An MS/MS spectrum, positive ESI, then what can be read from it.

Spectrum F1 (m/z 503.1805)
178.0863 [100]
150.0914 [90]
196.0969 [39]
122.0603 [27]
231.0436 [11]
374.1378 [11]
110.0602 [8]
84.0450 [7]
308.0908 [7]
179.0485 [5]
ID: Best ion formula, uncertain: C20H31N4O9S+. Likely class: Carboxylic acids and derivatives. Energy setting: 27.5.
Peak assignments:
- 84.0450 C4H6NO+
- 110.0602 C6H8NO+
- 122.0603 C7H8NO+
- 150.0914 C9H12NO+
- 178.0863 C10H12NO2+
- 179.0485 C5H11N2O3S+
- 196.0969 C10H14NO3+
- 308.0908 C10H18N3O6S+ (C10H13NO3 lost)
- 374.1378 C15H24N3O6S+ (C5H7NO3 lost)

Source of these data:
Study organism: Artocarpus heterophyllus
Acquired on: Q Exactive
Dataset: Reference metabolome of Artocarpus heterophyllus, several tissues, redundant spectra removed
